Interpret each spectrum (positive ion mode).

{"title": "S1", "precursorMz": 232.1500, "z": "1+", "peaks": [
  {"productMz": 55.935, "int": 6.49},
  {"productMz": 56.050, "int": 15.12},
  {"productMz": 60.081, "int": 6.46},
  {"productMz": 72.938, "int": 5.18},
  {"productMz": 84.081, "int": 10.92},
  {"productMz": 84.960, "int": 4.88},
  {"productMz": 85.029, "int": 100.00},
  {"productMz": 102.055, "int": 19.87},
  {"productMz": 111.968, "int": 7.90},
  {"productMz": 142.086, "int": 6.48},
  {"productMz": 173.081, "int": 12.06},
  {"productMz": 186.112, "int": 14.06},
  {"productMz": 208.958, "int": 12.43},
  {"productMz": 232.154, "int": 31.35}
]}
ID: By mass alone: 84.081 C5H10N+, 60.081 C3H10N+, 56.050 C3H6N+. No confident formula. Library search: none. Elutes at 50 s.

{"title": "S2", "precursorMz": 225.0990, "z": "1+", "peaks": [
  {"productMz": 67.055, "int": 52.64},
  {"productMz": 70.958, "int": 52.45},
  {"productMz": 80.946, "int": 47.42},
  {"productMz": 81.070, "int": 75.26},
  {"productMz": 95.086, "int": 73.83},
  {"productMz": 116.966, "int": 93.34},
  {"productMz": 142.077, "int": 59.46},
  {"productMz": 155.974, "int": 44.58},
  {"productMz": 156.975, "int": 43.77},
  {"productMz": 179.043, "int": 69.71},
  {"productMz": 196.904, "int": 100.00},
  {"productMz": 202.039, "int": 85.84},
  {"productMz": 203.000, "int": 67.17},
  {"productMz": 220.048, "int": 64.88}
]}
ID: By mass alone: 95.086 C7H11+, 81.070 C6H9+, 67.055 C5H7+. No confident formula. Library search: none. Elutes at 52 s.

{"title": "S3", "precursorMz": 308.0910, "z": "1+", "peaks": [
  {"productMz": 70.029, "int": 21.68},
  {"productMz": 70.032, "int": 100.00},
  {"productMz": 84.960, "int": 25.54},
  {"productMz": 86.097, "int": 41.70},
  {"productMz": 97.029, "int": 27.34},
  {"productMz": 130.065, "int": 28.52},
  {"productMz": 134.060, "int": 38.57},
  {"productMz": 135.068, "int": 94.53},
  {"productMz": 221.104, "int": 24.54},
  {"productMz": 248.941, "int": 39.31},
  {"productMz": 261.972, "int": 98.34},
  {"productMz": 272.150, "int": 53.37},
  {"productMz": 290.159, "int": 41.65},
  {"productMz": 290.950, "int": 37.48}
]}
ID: By mass alone: 130.065 C9H8N+, 86.097 C5H12N+, 70.029 C3H4NO+. No confident formula. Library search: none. Elutes at 78 s.

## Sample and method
Sample origin: Papio
Instrument: Q Exactive
Preparation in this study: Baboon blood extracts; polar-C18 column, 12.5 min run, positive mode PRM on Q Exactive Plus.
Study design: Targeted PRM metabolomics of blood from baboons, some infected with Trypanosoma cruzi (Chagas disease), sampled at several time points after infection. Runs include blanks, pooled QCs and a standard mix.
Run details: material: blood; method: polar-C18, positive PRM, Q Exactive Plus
Dataset: Massive UTEP BB Pos PRM 04192019
